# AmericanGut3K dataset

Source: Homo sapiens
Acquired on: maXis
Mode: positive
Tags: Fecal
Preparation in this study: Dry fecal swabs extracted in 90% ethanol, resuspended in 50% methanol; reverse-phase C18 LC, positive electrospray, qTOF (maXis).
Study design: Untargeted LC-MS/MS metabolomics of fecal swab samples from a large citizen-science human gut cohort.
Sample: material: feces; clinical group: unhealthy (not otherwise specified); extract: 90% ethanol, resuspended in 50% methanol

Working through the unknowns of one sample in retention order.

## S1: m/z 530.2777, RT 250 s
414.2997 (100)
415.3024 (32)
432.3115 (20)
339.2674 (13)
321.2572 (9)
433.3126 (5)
Composition C26H44NO8S+; not identified further.

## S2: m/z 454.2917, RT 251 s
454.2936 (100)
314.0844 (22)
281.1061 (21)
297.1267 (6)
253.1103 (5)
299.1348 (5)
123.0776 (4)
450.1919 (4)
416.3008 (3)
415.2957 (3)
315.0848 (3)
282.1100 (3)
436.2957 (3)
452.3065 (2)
Composition C26H41NNaO4+; not identified further. Another ion of the same compound would help confirm this.

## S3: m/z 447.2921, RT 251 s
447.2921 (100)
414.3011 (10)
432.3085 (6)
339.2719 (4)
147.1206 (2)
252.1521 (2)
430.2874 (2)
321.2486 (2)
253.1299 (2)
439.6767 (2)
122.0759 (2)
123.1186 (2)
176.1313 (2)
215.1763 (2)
Best ion formula, uncertain: C21H44NaO8+. Another ion of the same compound would help confirm this.

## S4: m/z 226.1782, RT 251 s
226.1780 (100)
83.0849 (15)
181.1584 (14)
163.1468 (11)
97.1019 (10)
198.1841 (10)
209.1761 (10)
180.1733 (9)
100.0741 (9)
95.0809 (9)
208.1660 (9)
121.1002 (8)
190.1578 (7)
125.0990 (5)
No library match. No confident formula. Losses from the precursor: CO to 198.1841, 2 H2O to 190.1578, CH2O2 to 180.1733. Fragments with one fitting formula: 121.1002 C9H13+, 83.0849 C6H11+.

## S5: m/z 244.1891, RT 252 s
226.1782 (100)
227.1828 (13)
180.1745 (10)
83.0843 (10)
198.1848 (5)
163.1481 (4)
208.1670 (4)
Composition C13H26NO3+; not identified further. A better scan would help confirm this.

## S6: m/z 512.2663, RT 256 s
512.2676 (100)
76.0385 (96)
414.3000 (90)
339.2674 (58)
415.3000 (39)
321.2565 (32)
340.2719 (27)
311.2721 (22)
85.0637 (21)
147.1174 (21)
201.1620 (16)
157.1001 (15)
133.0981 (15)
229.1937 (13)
C26H42NO7S+; most likely C26H41NO7S as [M+H]+. No structure assigned. A better scan would help confirm this. Estimated probability 0.74.
Structure candidates, most likely first: CC(CCC(=O)NCC(=O)O)C1CCC2C3CC=C4CC(OS(=O)(=O)O)CCC4(C)C3CCC12C as [M+H]+: 29% | CC(CCC(=O)NCC(=O)O)C1CCC2C3C(O)CC4CC(OS(=O)(=O)O)CCC4(C)C3CCC12C as [M+H-H2O]+: 5% | something else: 66%
Assigned peaks: 76.0385: C2H6NO2+ | 85.0637: C5H9O+ | 147.1174: C11H15+ | 157.1001: C12H13+ | 229.1937: C17H25+ | 311.2721: C23H35+ | 321.2565: C24H33+ | 339.2674: C24H35O+ | 414.3000: C26H40NO3+ | 512.2676: C26H42NO7S+ precursor

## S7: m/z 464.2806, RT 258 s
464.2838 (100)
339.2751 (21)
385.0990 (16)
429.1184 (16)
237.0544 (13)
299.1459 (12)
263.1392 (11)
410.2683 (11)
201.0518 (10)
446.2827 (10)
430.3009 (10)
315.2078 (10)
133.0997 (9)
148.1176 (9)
Best ion formula, uncertain: C26H42NO4S+. A better scan would help confirm this.

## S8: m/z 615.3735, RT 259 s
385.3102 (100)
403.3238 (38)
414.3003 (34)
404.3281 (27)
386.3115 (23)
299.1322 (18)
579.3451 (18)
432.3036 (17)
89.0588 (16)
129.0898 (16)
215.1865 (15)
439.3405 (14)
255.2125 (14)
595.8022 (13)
Composition C32H55O11+; not identified further.

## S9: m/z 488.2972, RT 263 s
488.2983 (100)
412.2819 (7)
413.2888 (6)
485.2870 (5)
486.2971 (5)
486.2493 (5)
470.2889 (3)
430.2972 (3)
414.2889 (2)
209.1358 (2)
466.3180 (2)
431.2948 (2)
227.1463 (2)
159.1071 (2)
Tentatively glycocholic acid, CC(CCC(=O)NCC(=O)O)C1CCC2C3C(O)CC4CC(O)CCC4(C)C3CC(O)C12C or a related isomer (C26H43NO6, [M+Na]+).

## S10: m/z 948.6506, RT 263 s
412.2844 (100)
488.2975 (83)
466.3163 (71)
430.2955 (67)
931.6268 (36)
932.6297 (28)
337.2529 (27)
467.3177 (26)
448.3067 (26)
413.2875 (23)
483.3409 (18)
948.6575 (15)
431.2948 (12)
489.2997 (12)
Tentatively glycocholic acid, CC(CCC(=O)NCC(=O)O)C1CCC2C3C(O)CC4CC(O)CCC4(C)C3CC(O)C12C or a related isomer (C26H43NO6, [2M+NH4]+). Another ion of the same compound would help confirm this. Estimated probability 0.51.
Assigned peaks: 337.2529: C24H33O+ | 412.2844: C26H38NO3+ | 430.2955: C26H40NO4+ | 431.2948: C30H39O2+ | 448.3067: C26H42NO5+ | 466.3163: C26H44NO6+ | 483.3409: C26H47N2O6+ | 931.6268: C52H87N2O12+ | 932.6297: C52H88N2O12+• | 948.6575: C52H90N3O12+ precursor

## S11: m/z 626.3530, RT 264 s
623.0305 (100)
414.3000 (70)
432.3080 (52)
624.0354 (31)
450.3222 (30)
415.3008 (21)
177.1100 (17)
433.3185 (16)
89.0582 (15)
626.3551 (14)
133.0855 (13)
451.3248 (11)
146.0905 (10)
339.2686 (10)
Best ion formula, uncertain: C32H52NO11+.

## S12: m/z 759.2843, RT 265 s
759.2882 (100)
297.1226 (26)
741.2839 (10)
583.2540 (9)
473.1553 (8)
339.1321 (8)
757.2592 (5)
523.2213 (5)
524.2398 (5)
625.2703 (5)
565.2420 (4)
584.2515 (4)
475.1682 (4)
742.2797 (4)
Best ion formula, uncertain: C39H43N4O12+. A better scan would help confirm this. Estimated probability 0.76.
Assigned peaks: 297.1226: C17H17N2O3+ | 339.1321: C19H19N2O4+ | 473.1553: C23H25N2O9+ | 583.2540: C33H35N4O6+ | 742.2797: C39H42N4O11+• | 759.2882: C39H43N4O12+ precursor

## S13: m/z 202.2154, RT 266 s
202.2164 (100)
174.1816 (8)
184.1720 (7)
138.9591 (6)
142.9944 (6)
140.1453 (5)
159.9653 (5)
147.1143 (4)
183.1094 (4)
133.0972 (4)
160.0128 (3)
Composition C12H28NO+; not identified further. A better scan would help confirm this.

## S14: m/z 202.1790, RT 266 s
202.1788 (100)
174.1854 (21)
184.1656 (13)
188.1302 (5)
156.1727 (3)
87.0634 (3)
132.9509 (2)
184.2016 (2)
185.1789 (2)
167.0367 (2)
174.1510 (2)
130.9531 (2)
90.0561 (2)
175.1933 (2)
Composition C11H24NO2+; not identified further. A better scan would help confirm this.

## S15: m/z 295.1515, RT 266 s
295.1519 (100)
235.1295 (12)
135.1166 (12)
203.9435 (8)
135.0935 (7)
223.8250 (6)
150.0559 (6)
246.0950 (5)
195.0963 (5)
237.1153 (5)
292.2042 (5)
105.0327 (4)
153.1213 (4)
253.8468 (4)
Best ion formula, uncertain: C14H24NaO5+. A better scan would help confirm this.

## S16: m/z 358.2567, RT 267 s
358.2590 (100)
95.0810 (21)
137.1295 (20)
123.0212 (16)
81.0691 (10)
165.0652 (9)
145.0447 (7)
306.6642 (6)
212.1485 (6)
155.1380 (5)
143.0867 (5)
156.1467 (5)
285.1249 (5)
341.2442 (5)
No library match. No confident formula. Fragments with one fitting formula: 81.0691 C6H9+.

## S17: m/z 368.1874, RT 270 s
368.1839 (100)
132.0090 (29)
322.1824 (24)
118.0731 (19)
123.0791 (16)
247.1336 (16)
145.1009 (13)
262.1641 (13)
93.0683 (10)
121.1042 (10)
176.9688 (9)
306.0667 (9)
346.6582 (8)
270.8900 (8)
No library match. No confident formula. Losses from the precursor: CH2O2 to 322.1824. Fragments with one fitting formula: 145.1009 C11H13+.

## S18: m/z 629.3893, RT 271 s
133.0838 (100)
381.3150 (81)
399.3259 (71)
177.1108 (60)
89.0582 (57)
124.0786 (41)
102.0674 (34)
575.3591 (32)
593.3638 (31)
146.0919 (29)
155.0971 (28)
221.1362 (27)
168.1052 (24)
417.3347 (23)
Best ion formula, uncertain: C33H57O11+. Another ion of the same compound would help confirm this. Much of the strong signal is not assigned to this ion.

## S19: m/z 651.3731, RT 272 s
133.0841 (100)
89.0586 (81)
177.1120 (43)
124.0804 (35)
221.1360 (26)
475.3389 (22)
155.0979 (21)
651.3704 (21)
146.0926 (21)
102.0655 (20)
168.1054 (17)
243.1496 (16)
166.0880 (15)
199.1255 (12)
Best ion formula, uncertain: C33H56NaO11+. A better scan would help confirm this. Much of the strong signal is not assigned to this ion.

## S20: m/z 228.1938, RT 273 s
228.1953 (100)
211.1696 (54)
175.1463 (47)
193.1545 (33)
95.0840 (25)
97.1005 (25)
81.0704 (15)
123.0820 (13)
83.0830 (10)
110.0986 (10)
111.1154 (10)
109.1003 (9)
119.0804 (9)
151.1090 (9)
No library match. No confident formula. Fragments with one fitting formula: 109.1003 C8H13+, 97.1005 C7H13+.

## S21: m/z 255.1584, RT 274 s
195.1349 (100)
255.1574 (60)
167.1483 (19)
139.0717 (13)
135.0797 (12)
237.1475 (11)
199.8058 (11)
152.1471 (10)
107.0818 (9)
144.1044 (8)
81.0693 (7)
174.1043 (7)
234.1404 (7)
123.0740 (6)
Best ion formula, uncertain: C14H23O4+. Much of the strong signal is not assigned to this ion.

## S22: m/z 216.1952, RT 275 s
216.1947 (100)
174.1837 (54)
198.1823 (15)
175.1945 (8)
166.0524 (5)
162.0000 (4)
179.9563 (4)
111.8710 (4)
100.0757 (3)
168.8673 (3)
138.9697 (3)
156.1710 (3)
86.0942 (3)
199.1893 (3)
Composition C12H26NO2+; not identified further. A better scan would help confirm this.

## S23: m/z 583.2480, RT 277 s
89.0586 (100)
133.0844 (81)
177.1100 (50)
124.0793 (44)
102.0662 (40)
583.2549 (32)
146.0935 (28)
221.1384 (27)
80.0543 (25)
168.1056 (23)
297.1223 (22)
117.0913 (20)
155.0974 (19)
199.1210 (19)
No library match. No confident formula. Fragments with one fitting formula: 117.0913 C6H13O2+, 89.0586 C4H9O2+. Often a marker: 89.0586 (polyethylene glycol unit); isomers are possible.

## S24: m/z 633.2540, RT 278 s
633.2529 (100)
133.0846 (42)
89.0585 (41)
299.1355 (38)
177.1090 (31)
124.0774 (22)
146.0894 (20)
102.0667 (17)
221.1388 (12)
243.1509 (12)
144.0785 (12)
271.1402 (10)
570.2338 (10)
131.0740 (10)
Best ion formula, uncertain: C33H37N4O9+. This spectrum alone may not be enough to confirm it. Estimated probability 0.61.
Assigned peaks: 102.0667: C3H8N3O+ | 271.1402: C11H19N4O4+ | 633.2529: C33H37N4O9+ precursor

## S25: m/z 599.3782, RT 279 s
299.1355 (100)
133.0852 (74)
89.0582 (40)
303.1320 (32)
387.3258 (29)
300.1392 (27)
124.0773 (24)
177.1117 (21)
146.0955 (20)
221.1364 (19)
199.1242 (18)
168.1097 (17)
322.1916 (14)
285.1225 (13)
Best ion formula, uncertain: C32H55O10+. A better scan would help confirm this.

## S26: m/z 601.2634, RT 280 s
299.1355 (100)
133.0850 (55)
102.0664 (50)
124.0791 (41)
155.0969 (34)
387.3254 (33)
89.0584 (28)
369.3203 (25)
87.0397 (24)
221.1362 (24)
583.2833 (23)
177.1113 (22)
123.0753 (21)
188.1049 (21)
Best ion formula, uncertain: C33H37N4O7+. A better scan would help confirm this.

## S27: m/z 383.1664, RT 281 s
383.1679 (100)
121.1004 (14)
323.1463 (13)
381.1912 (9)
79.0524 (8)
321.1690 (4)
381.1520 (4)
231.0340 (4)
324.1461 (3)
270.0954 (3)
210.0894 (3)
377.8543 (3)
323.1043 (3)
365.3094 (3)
Best ion formula, uncertain: C17H28NaO8+. A better scan would help confirm this.

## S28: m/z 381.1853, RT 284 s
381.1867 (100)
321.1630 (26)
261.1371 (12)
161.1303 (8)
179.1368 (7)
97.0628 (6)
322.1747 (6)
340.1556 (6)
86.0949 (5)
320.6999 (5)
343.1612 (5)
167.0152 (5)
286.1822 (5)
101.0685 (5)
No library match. No confident formula. Losses from the precursor: C2H4O2 to 321.1630.

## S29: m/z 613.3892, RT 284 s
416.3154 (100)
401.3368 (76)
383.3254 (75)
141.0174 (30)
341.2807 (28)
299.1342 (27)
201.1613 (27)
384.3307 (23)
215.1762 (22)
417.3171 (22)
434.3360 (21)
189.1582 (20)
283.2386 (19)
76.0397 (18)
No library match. No confident formula. Fragments with one fitting formula: 76.0397 C2H6NO2+.
